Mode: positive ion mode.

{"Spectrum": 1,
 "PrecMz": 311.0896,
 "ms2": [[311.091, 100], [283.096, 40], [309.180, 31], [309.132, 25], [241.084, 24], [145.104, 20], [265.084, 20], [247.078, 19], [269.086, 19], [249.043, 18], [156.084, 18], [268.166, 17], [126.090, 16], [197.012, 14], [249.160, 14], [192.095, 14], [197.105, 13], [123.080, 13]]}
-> Ion formula probably C18H15O5+. Much of the strong signal is not assigned to this ion. RT 2.8 min.

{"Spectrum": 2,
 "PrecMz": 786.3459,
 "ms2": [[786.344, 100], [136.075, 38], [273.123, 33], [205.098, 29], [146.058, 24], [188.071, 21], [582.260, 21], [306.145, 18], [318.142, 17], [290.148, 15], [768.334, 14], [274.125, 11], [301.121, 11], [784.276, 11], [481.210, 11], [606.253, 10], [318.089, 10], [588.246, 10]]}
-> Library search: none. No formula scored well. Mass differences fit H2O to 768.334. Small ions: 136.075 C8H10NO+. RT 2.9 min.

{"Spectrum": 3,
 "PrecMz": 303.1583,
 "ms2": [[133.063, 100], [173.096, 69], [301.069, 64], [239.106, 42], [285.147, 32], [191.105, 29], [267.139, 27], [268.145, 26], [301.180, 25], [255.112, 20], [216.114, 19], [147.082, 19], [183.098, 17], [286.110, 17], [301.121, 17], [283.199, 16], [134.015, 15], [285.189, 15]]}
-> Composition C18H23O4+; not identified further. Much of the strong signal is not assigned to this ion. RT 2.9 min.

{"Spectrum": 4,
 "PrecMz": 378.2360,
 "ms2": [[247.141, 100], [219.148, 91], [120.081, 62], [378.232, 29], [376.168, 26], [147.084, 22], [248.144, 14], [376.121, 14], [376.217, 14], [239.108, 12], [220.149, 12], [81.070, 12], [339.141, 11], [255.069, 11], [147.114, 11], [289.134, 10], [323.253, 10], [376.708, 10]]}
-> Ion formula probably C20H32N3O4+. This scan alone may not settle the call. RT 2.9 min.

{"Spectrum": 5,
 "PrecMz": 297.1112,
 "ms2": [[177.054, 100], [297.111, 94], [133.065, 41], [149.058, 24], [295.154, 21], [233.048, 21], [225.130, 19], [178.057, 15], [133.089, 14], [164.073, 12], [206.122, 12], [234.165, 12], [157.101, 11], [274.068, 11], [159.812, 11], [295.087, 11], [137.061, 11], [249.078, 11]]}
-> Ion C18H17O4+, likely [M+H]+ of C18H16O4; structure open. RT 2.8 min.

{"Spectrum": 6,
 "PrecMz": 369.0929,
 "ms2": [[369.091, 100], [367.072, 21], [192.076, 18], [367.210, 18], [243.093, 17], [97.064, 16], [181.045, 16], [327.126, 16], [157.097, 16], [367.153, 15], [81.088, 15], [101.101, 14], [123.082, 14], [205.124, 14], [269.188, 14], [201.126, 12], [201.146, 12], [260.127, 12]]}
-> Composition C18H18NaO7+; not identified further. Another ion of the same compound would help confirm this. RT 2.8 min.

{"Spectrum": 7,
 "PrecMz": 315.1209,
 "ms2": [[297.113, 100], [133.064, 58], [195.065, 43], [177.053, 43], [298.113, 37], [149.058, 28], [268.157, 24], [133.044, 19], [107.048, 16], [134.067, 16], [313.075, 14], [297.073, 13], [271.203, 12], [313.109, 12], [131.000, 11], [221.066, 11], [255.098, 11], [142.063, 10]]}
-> Ion formula probably C18H19O5+. This scan alone may not settle the call. RT 2.8 min.

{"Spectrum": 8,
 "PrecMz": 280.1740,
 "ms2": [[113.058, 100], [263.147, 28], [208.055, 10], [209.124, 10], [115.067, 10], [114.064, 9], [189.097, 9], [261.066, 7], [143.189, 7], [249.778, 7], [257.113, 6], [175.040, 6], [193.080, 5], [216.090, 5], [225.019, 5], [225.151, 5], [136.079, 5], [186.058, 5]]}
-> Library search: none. Tentative formulas, best first: C12H26NO6+ (score 0.33, explains 35%). Mass differences fit NH3 to 263.147. RT 2.8 min.

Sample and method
Species: Mus musculus
Instrument: maXis
Preparation in this study: Tissue and biofluid extracts analysed by LC-MS/MS on a Bruker maXis qTOF; dilution series and pooled mixes included as quality controls.
Sample: material: feces
Dataset: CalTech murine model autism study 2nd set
